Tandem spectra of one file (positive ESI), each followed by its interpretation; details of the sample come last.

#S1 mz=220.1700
strong (>30%): 220.170 [C14H22NO+ (precursor)] 176.144 [C12H18N+ (loss of C2H4O)] 118.065 [C8H8N+ (loss of C6H14O)]
medium (5-30%): 190.123 [C12H16NO+ (loss of C2H6)] 177.149 177.111 176.109 162.090 149.012 146.100 144.083 133.087 132.080 [C9H10N+ (loss of C5H12O)] 119.085 [C9H11+ (loss of C5H11NO)] 107.052
weak (<5%): 84.961
-> Ion formula probably C14H22NO+. This spectrum alone may not be enough to confirm it. Retention 3.5 min.
Possible structures for C14H21NO [M+H]+ (probability): 4-(4-butylphenyl)morpholine, CCCCc1ccc(N2CCOCC2)cc1: 0.09; 4-[4-(2-methylpropyl)phenyl]morpholine, CC(C)Cc1ccc(N2CCOCC2)cc1: 0.03; something else: 0.88

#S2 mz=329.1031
strong (>30%): 265.087 [C17H13O3+ (loss of CH2O2 + H2O)] 247.077 [C17H11O2+ (loss of CH6O4)] 237.092 [C16H13O2+ (loss of C2H4O4)]
medium (5-30%): 293.086 275.074 267.098 266.093 263.076 249.091 [C17H13O2+ (loss of CH4O4)] 248.080 245.070 227.061 225.093 [C15H13O2+ (loss of C3H4O4)] 221.096 [C16H13O+ (loss of C2H4O5)] 219.082 [C16H11O+ (loss of C2H6O5)] 211.075 [C14H11O2+ (loss of C4H6O4)] 209.050 191.085 147.040 145.065 [C10H9O+ (loss of C8H8O5)] 140.069 123.044 107.050 [C7H7O+]
weak (<5%): 309.058 294.081 291.045 285.113 [C17H17O4+ (loss of CO2)] 277.085 264.078 238.097 220.085 209.095 [C15H13O+ (loss of C3H4O5)] 195.079 194.074 189.051 95.085 [C7H11+]
-> C18H17O6+; most likely C18H16O6 as [M+H]+. No structure assigned. Retention 3.6 min.

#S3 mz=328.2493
strong (>30%): 184.133 [C10H18NO2+ (loss of C8H16O2)] 166.124 [C10H16NO+ (loss of C8H18O3)]
medium (5-30%): 291.194 273.184 249.092 202.143 [C10H20NO3+ (loss of C8H14O)] 187.109 185.134 183.116 182.154 [C11H20NO+ (loss of C7H14O3)] 173.135 167.128 155.085 [C12H11+ (loss of C6H23NO4)] 149.095 147.118 [C11H15+ (loss of C7H19NO4)] 147.080 [C10H11O+ (loss of C8H23NO3)] 145.101 [C11H13+ (loss of C7H21NO4)] 138.127 135.082 [C9H11O+ (loss of C9H23NO3)] 133.105 131.089 125.095 124.112 123.081 [C8H11O+] 117.067 113.061 [C6H9O2+] 111.081 [C7H11O+] 109.101 [C8H13+] 109.066 [C7H9O+] 107.086 [C8H11+] 97.102 [C7H13+] 95.084 95.049 [C6H7O+] 93.069 [C7H9+] 91.057 81.072
-> Ion formula probably C18H34NO4+. This scan alone may not settle the call. Retention 4.2 min.

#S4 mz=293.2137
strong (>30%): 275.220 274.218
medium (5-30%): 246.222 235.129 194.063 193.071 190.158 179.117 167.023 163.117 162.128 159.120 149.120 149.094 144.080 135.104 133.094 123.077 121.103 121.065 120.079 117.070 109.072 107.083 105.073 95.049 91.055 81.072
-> Low-mass fragments fit 117.070 C9H9+, 91.055 C7H7+. Often a marker: 91.055 (benzyl or tropylium); isomers are possible. Retention 4.2 min.

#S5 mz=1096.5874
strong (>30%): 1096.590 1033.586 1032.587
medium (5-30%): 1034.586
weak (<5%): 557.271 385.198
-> [M+Na]+ of C56H83N9O10S; a weak lead is CCC(C)C1N=C(O)C(CC(C)C)N=C(O)C(CC[S+](C)[O-])N=C(O)C(C(C)CC)N=C(O)C(C(C)C)N=C(O)C(Cc2ccccc2)N=C(O)C(Cc2ccccc2)N=C(O)C2CCCN2C(=O)C2CCCN2C1=O or something close to it. Retention 5.9 min.
Possible structures for C56H83N9O10S [M+Na]+ (probability): CCC(C)C1N=C(O)C(CC(C)C)N=C(O)C(CC[S+](C)[O-])N=C(O)C(C(C)CC)N=C(O)C(C(C)C)N=C(O)C(Cc2ccccc2)N=C(O)C(Cc2ccccc2)N=C(O)C2CCCN2C(=O)C2CCCN2C1=O: 0.26; Cyclolinopeptide C, CCC(C)C1NC(=O)C(CC[S+](C)[O-])NC(=O)C(C(C)CC)NC(=O)C(C(C)C)NC(=O)C(Cc2ccccc2)NC(=O)C(Cc2ccccc2)NC(=O)C2CCCN2C(=O)C2CCCN2C(=O)C(C(C)CC)NC1=O: 0.14; something else: 0.60

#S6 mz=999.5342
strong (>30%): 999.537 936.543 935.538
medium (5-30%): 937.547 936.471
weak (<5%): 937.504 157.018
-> C51H76N8NaO9S+; most likely C51H76N8O9S as [M+Na]+. No structure assigned. Class: Carboxylic acids and derivatives. Retention 6.2 min.
Possible structures for C51H76N8O9S [M+Na]+ (probability): CCC(C)C1N=C(O)C(Cc2ccccc2)N=C(O)C(CC(C)C)N=C(O)C2CCCN2C(=O)C(Cc2ccccc2)N=C(O)C(C(C)C)N=C(O)C(CC(C)C)N=C(O)C(CC[S+](C)[O-])N=C1O: 0.43; Cyclolinopeptide E, CCC(C)C1NC(=O)C(Cc2ccccc2)NC(=O)C(C(C)CC)NC(=O)C2CCCN2C(=O)C(Cc2ccccc2)NC(=O)C(C(C)C)NC(=O)C(C(C)CC)NC(=O)C(CC[S+](C)[O-])NC1=O: 0.10; something else: 0.47

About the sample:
Sample origin: Rhinoceros unicornis
Acquired on: maXis
Study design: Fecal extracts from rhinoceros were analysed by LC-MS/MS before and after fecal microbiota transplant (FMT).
Method: maXis C18 UHPLC positive
Extract: methanol
Material: feces
Study: SD Zoo - Rhino FMT - Maxis
Keywords: Rhino, fecal
